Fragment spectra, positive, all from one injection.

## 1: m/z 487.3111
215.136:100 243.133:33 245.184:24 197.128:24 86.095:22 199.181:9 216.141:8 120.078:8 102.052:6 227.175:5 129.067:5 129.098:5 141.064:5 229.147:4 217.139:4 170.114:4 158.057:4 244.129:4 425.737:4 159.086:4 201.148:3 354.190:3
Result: C23H43N4O7+; most likely C23H42N4O7 as [M+H]+. No structure assigned. A better scan would help confirm this. (p = 0.83). RT = 4.0 min.
Fragment ions: 245.184 C12H25N2O3+ | 243.133 C11H19N2O4+ | 197.128 C10H17N2O2+ | 141.064 C6H9N2O2+ | 86.095 C5H12N+

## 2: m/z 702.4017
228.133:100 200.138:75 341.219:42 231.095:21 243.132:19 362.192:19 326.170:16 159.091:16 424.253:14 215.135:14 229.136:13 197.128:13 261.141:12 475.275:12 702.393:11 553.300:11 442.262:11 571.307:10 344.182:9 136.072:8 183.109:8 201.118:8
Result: C31H56N7O11+; most likely C31H55N7O11 as [M+H]+. No structure assigned. Likely class: Carboxylic acids and derivatives. (p = 0.89). RT = 3.9 min.
Fragment ions: 702.393 C31H56N7O11+ precursor | 553.300 C30H41N4O6+ | 231.095 C7H13N5O4+• | 228.133 C10H18N3O3+ | 200.138 C9H18N3O2+ | 197.128 C10H17N2O2+ | 159.091 C10H11N2+

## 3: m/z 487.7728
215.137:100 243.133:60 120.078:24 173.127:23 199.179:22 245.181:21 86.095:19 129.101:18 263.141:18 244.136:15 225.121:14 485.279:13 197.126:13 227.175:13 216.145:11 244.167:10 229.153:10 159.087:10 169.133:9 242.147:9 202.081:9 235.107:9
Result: By mass alone: 169.133 C9H17N2O+. No confident formula. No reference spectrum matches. RT = 3.8 min

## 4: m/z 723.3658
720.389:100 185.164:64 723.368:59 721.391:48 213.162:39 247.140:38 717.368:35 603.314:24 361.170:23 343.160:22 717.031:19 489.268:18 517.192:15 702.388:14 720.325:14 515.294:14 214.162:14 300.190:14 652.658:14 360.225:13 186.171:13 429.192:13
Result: No confident formula. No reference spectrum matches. RT = 3.8 min

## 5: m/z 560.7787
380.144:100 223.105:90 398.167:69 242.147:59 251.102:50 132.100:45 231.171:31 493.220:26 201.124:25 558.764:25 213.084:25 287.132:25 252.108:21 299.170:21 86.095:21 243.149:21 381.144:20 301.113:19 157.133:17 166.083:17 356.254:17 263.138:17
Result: By mass alone: 157.133 C8H17N2O+. No confident formula. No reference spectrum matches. RT = 4.0 min

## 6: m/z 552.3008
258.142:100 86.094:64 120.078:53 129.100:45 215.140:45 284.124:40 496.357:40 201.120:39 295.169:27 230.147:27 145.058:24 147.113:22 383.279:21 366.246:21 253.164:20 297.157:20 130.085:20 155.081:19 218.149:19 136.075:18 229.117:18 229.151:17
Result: Tentative composition C26H42N5O8+. (p = 0.56). RT = 3.6 min.
Fragment ions: 297.157 C18H21N2O2+ | 258.142 C11H20N3O4+ | 253.164 C12H21N4O2+ | 229.117 C10H17N2O4+ | 218.149 C9H20N3O3+ | 215.140 C13H17N3+• | 155.081 C7H11N2O2+ | 136.075 C8H10NO+ | 130.085 C6H12NO2+

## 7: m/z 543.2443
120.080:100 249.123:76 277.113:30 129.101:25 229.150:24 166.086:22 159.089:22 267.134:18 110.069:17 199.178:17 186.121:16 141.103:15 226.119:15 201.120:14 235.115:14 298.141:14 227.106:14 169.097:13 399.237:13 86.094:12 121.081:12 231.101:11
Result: C27H35N4O8+; most likely C27H34N4O8 as [M+H]+. No structure assigned. (p = 0.80). RT = 3.6 min.
Structure candidates for C27H34N4O8 [M+H]+, most likely first: CC(O)C(NC(=O)C(CCC(=O)O)NC(=O)C(N)Cc1ccccc1)C(=O)NC(Cc1ccccc1)C(=O)O (in silico) (13%) | not listed (87%)
Fragment ions: 298.141 C18H20NO3+ | 267.134 C16H17N3O+• | 249.123 C16H15N3+• | 235.115 C10H19O6+ | 231.101 C14H15O3+ | 227.106 C15H15O2+ | 129.101 C6H13N2O+ | 120.080 C8H10N+

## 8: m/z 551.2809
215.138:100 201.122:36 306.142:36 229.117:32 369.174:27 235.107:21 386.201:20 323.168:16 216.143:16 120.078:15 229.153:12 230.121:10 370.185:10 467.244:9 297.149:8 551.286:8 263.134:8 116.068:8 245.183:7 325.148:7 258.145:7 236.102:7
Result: C25H39N6O8+; most likely C25H38N6O8 as [M+H]+. No structure assigned. A better scan would help confirm this. (p = 0.91). RT = 3.7 min.
Fragment ions: 386.201 C16H28N5O6+ | 369.174 C16H25N4O6+ | 325.148 C14H21N4O5+ | 306.142 C15H20N3O4+ | 297.149 C8H21N6O6+ | 236.102 C11H14N3O3+ | 235.107 C12H15N2O3+ | 229.153 C11H21N2O3+ | 215.138 C10H19N2O3+ | 201.122 C9H17N2O3+

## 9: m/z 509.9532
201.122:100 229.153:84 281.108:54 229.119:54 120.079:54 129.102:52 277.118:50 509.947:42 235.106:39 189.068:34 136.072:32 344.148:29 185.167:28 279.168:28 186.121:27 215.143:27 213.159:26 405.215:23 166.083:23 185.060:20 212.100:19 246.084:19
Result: By mass alone: 129.102 C6H13N2O+. No confident formula. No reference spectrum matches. RT = 3.7 min

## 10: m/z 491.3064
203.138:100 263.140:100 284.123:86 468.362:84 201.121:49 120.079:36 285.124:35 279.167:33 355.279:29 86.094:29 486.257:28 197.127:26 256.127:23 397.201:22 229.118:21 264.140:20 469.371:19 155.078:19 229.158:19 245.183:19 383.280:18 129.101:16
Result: By mass alone: 120.079 C8H10N+. Possible markers: 120.079 (phenylalanine immonium). No confident formula. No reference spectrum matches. RT = 3.9 min

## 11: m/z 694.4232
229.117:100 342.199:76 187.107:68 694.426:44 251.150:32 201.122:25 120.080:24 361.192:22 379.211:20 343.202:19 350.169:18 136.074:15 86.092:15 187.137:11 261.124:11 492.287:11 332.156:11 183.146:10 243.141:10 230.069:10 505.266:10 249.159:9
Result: C32H56N9O8+; most likely C32H55N9O8 as [M+H]+. No structure assigned. A better scan would help confirm this. (p = 0.85). RT = 3.8 min.
Fragment ions: 694.426 C32H56N9O8+ precursor | 332.156 C13H18N9O2+ | 249.159 C14H21N2O2+ | 230.069 C15H8N3+ | 229.117 C10H17N2O4+ | 201.122 C9H17N2O3+ | 187.107 C8H15N2O3+ | 136.074 C6H8N4+• | 120.080 C8H10N+

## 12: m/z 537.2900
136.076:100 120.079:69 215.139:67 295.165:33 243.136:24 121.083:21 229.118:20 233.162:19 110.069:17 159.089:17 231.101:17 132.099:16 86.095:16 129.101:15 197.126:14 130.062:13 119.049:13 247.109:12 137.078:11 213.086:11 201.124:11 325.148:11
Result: Tentative composition C26H41N4O8+. (p = 0.59). RT = 3.7 min.
Fragment ions: 325.148 C14H21N4O5+ | 295.165 C18H21N3O+• | 247.109 C18H15O+ | 243.136 C16H19O2+ | 233.162 C14H21N2O+ | 231.101 C14H15O3+ | 229.118 C13H15N3O+• | 215.139 C10H19N2O3+ | 213.086 C9H13N2O4+ | 201.124 C12H15N3+• | 129.101 C6H13N2O+ | 119.049 C8H7O+

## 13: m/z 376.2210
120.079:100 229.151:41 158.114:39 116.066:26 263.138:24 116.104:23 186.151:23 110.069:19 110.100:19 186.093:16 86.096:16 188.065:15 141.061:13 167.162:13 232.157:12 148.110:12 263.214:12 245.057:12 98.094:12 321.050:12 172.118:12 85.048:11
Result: Tentative composition C20H30N3O4+. RT = 3.7 min

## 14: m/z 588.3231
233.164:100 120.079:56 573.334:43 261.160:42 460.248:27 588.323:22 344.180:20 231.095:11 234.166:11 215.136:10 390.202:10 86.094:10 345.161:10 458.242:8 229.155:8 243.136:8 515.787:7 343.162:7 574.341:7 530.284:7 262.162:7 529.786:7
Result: No confident formula. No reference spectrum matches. RT = 4.0 min

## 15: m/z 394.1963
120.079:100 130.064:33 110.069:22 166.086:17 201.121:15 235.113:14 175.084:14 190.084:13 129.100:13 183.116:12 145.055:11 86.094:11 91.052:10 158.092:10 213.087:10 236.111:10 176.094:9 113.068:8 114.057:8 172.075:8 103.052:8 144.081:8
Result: Composition C19H28N3O6+; not identified further. A better scan would help confirm this. RT = 3.7 min

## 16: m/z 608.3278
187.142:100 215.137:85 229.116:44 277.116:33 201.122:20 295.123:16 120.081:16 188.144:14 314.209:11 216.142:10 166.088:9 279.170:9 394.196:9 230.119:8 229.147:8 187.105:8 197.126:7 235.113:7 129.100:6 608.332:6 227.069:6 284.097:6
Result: Tentative composition C29H46N5O9+. A better scan would help confirm this. (p = 0.81). RT = 3.8 min.
Fragment ions: 608.332 C29H46N5O9+ precursor | 314.209 C20H28NO2+ | 295.123 C9H19N4O7+ | 279.170 C15H23N2O3+ | 277.116 C14H17N2O4+ | 229.116 C10H17N2O4+ | 227.069 C14H11O3+ | 215.137 C10H19N2O3+ | 201.122 C9H17N2O3+ | 187.142 C9H19N2O2+

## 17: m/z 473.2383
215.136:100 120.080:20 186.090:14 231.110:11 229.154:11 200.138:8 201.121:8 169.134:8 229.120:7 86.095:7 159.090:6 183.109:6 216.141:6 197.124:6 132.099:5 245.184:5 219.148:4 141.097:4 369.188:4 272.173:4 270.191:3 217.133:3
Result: C24H33N4O6+; most likely C24H32N4O6 as [M+H]+. No structure assigned. (p = 0.89). RT = 3.9 min.
Structure candidates, most likely first: CC(C)C(NC(=O)C1CCCN1C(=O)C(Cc1ccccc1)NC(=O)C1CCC(=O)N1)C(=O)O as [M+H]+ (in silico) (17%) | CC(C)C(NC(=O)C1CCCN1C(=O)C(Cc1ccccc1)NC(=O)C(N)CCC(=O)O)C(=O)O as [M+H-H2O]+ (in silico) (3%) | not listed (80%)
Fragment ions: 245.184 C12H25N2O3+ | 229.154 C11H21N2O3+ | 229.120 C15H17O2+ | 219.148 C13H19N2O+ | 215.136 C10H19N2O3+ | 200.138 C9H18N3O2+ | 197.124 C5H17N4O4+ | 186.090 C12H12NO+ | 159.090 C10H11N2+ | 120.080 C8H10N+

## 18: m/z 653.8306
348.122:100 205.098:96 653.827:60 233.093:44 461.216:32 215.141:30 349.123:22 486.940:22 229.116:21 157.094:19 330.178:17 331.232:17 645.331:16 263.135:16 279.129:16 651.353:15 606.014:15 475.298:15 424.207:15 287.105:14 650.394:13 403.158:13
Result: No confident formula. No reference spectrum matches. RT = 4.0 min

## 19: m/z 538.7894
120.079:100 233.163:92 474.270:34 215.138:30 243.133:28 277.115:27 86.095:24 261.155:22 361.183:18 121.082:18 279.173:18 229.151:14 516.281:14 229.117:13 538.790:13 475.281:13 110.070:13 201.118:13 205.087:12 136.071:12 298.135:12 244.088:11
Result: By mass alone: 110.070 C5H8N3+, 86.095 C5H12N+. Possible markers: 86.095 (leucine or isoleucine immonium). No confident formula. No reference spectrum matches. RT = 3.7 min

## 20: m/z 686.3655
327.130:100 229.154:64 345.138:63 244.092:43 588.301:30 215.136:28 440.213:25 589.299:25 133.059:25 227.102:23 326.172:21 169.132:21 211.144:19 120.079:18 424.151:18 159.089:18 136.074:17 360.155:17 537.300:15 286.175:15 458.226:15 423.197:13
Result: Tentative composition C30H52N7O11+. A better scan would help confirm this. (p = 0.60). RT = 3.7 min.
Fragment ions: 589.299 C24H43N7O10+• | 588.301 C29H42N5O8+ | 326.172 C20H24NO3+ | 229.154 C11H21N2O3+ | 169.132 C9H17N2O+ | 136.074 C6H8N4+• | 133.059 C4H9N2O3+ | 120.079 C8H10N+

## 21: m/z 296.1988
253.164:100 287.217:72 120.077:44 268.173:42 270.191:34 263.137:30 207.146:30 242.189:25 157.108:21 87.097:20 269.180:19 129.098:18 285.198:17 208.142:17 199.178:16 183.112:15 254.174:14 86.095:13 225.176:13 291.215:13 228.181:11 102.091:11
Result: By mass alone: 102.091 C5H12NO+, 86.095 C5H12N+. No confident formula. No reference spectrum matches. RT = 3.6 min

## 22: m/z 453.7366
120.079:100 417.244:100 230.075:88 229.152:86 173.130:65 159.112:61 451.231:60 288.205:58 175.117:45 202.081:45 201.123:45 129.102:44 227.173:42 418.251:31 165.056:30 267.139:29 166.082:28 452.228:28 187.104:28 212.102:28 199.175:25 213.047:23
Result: By mass alone: 129.102 C6H13N2O+, 120.079 C8H10N+. Possible markers: 120.079 (phenylalanine immonium). No confident formula. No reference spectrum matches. RT = 3.7 min

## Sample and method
Species: Homo sapiens
Mass spectrometer: maXis
Material: sputum
Extract: ethyl acetate and methanol
Clinical group: cystic fibrosis
Method: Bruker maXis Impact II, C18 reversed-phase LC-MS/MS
Project: Longitudinal CF Sputum Samples
Repository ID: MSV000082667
